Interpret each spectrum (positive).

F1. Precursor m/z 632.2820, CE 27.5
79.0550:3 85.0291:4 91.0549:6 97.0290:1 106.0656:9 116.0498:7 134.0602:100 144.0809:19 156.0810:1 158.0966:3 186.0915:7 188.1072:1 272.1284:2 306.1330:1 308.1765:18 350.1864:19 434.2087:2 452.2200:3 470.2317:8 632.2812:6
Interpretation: Mass differences fit C12H20O10 to 308.1765. Low-mass fragments fit 144.0809 C10H10N+, 116.0498 C8H6N+, 106.0656 C7H8N+, 91.0549 C7H7+. Tentative formulas, best first: C31H42N3O11+ 0.21. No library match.

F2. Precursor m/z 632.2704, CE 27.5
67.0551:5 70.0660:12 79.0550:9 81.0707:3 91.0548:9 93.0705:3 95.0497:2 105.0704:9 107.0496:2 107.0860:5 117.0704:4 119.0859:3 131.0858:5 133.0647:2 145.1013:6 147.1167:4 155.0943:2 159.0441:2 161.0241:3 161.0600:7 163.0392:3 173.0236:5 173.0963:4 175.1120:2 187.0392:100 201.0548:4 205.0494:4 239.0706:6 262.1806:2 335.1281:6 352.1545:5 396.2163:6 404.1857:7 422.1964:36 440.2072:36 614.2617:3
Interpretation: Best ion formula, uncertain: C32H42NO12+. Confidence 0.59.
Fragment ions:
- m/z 67.0551 C5H7+
- m/z 70.0660 C4H8N+
- m/z 79.0550 C6H7+
- m/z 91.0548 C7H7+
- m/z 105.0704 C8H9+
- m/z 107.0860 C8H11+
- m/z 131.0858 C10H11+
- m/z 145.1013 C11H13+
- m/z 161.0600 C10H9O2+
- m/z 187.0392 C11H7O3+
- m/z 205.0494 C11H9O4+
- m/z 239.0706 C15H11O3+
- m/z 335.1281 C21H19O4+
- m/z 352.1545 C21H22NO4+
- m/z 404.1857 C25H26NO4+
- m/z 422.1964 C25H28NO5+
- m/z 440.2072 C25H30NO6+ (C7H12O6 lost)

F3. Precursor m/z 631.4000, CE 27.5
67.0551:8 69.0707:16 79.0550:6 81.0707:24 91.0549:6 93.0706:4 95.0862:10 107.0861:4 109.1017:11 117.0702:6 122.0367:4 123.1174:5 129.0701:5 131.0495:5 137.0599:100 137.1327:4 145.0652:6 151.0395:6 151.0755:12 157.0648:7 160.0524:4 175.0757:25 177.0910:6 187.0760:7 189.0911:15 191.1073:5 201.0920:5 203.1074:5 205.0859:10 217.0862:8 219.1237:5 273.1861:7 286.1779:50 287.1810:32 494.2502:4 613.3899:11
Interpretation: Best ion formula, uncertain: C40H55O6+. Confidence 0.60.
Fragment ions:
- m/z 67.0551 C5H7+
- m/z 69.0707 C5H9+
- m/z 79.0550 C6H7+
- m/z 81.0707 C6H9+
- m/z 91.0549 C7H7+
- m/z 93.0706 C7H9+
- m/z 95.0862 C7H11+
- m/z 107.0861 C8H11+
- m/z 109.1017 C8H13+
- m/z 117.0702 C9H9+
- m/z 123.1174 C9H15+
- m/z 129.0701 C10H9+
- m/z 131.0495 C9H7O+
- m/z 137.0599 C8H9O2+
- m/z 137.1327 C10H17+
- m/z 145.0652 C10H9O+
- m/z 151.0395 C8H7O3+
- m/z 151.0755 C9H11O2+
- m/z 157.0648 C11H9O+
- m/z 175.0757 C11H11O2+
- m/z 177.0910 C11H13O2+
- m/z 187.0760 C12H11O2+
- m/z 189.0911 C12H13O2+
- m/z 191.1073 C12H15O2+
- m/z 201.0920 C13H13O2+
- m/z 203.1074 C13H15O2+
- m/z 205.0859 C12H13O3+
- m/z 217.0862 C13H13O3+
- m/z 219.1237 C10H19O5+
- m/z 273.1861 C18H25O2+
- m/z 287.1810 C22H23+
- m/z 613.3899 C40H53O5+ (H2O lost)

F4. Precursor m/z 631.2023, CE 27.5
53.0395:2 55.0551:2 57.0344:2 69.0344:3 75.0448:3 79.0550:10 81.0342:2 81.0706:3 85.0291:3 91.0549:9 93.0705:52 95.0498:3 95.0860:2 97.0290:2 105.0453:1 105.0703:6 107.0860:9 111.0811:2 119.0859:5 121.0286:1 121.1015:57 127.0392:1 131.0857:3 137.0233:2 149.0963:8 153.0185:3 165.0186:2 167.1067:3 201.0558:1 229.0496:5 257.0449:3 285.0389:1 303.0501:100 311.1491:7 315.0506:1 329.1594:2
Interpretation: Tentatively Cypellogin A, CC(C)(O)C1CC=C(C(=O)OCC2OC(Oc3c(-c4ccc(O)c(O)c4)oc4cc(O)cc(O)c4c3=O)C(O)C(O)C2O)CC1 or a related isomer (C31H34O14, [M+H]+). Class: Flavonoids. Confidence 0.52.
Fragment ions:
- m/z 79.0550 C6H7+
- m/z 91.0549 C7H7+
- m/z 93.0705 C7H9+
- m/z 105.0703 C8H9+
- m/z 107.0860 C8H11+
- m/z 119.0859 C9H11+
- m/z 121.1015 C9H13+
- m/z 149.0963 C10H13O+
- m/z 229.0496 C13H9O4+
- m/z 303.0501 C15H11O7+
- m/z 311.1491 C16H23O6+
Candidates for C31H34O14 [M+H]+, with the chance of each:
- Cypellogin A, CC(C)(O)C1CC=C(C(=O)OCC2OC(Oc3c(-c4ccc(O)c(O)c4)oc4cc(O)cc(O)c4c3=O)C(O)C(O)C2O)CC1 (0.14)
- C=CC(C)(O)CCC=C(C)C(=O)OCC1OC(Oc2c(-c3ccc(O)c(O)c3)oc3cc(O)cc(O)c3c2=O)C(O)C(O)C1O (in silico) (0.05)
- not listed (0.81)

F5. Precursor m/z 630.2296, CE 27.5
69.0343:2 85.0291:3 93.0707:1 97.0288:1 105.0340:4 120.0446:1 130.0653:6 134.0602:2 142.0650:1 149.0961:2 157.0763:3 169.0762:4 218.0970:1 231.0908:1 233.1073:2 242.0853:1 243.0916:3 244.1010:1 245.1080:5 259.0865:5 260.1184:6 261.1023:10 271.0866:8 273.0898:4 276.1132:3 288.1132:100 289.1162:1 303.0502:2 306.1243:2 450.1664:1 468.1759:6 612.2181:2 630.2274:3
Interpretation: Low-mass fragments fit 130.0653 C9H8N+. Tentative formulas, best first: C30H36N3O12+ 0.43. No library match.

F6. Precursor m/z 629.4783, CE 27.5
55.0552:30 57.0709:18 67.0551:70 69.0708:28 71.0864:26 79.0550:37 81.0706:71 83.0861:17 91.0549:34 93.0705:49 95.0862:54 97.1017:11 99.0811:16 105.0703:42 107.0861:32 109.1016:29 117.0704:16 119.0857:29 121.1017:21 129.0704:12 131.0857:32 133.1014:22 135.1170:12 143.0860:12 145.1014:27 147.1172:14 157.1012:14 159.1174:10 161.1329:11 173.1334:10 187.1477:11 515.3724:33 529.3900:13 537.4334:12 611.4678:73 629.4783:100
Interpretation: Mass differences fit H2O to 611.4678. Low-mass fragments fit 173.1334 C13H17+, 161.1329 C12H17+, 159.1174 C12H15+, 157.1012 C12H13+, 147.1172 C11H15+, 145.1014 C11H13+, 143.0860 C11H11+, 135.1170 C10H15+, 133.1014 C10H13+, 131.0857 C10H11+, 129.0704 C10H9+, 121.1017 C9H13+, 119.0857 C9H11+, 117.0704 C9H9+, 109.1016 C8H13+, 107.0861 C8H11+, 105.0703 C8H9+, 99.0811 C6H11O+, 97.1017 C7H13+, 95.0862 C7H11+, 93.0705 C7H9+, 91.0549 C7H7+, 83.0861 C6H11+, 81.0706 C6H9+. No confident formula. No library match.

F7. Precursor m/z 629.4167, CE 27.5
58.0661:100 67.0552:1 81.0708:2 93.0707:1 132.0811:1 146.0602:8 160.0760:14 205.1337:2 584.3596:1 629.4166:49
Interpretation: Best ion formula, uncertain: C36H57N2O7+. Confidence 0.52.
Fragment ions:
- m/z 58.0661 C3H8N+
- m/z 146.0602 C9H8NO+
- m/z 160.0760 C10H10NO+
- m/z 629.4166 C36H57N2O7+ precursor
Candidates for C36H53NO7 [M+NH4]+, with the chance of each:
- C=C(C(=O)C(O)C(C)C1C(OC(C)=O)CC2(C)C3CCC4C(C)C(=O)C=CC45CC35CCC12C)C(C)COC(=O)CN(C)C (0.14)
- not listed (0.86)

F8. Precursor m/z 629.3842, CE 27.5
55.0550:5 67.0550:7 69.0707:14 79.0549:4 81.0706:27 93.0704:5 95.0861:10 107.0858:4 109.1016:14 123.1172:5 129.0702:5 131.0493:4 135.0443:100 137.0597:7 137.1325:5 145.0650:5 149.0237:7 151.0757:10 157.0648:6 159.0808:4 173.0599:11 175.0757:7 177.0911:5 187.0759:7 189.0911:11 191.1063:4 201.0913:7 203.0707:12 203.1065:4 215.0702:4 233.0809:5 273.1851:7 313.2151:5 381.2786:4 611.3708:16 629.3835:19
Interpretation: Best ion formula, uncertain: C40H53O6+. Confidence 0.84.
Fragment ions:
- m/z 55.0550 C4H7+
- m/z 67.0550 C5H7+
- m/z 69.0707 C5H9+
- m/z 79.0549 C6H7+
- m/z 81.0706 C6H9+
- m/z 93.0704 C7H9+
- m/z 95.0861 C7H11+
- m/z 109.1016 C8H13+
- m/z 123.1172 C9H15+
- m/z 129.0702 C10H9+
- m/z 131.0493 C9H7O+
- m/z 135.0443 C8H7O2+
- m/z 137.0597 C8H9O2+
- m/z 137.1325 C10H17+
- m/z 145.0650 C10H9O+
- m/z 149.0237 C8H5O3+
- m/z 151.0757 C9H11O2+
- m/z 157.0648 C11H9O+
- m/z 173.0599 C11H9O2+
- m/z 175.0757 C11H11O2+
- m/z 177.0911 C11H13O2+
- m/z 187.0759 C12H11O2+
- m/z 189.0911 C12H13O2+
- m/z 201.0913 C13H13O2+
- m/z 203.0707 C12H11O3+
- m/z 215.0702 C13H11O3+
- m/z 233.0809 C13H13O4+
- m/z 273.1851 C18H25O2+
- m/z 381.2786 C26H37O2+
- m/z 629.3835 C40H53O6+ precursor

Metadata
Species named by the depositors: Zanthoxylum armatum
Mass spectrometer: Q Exactive
Dataset: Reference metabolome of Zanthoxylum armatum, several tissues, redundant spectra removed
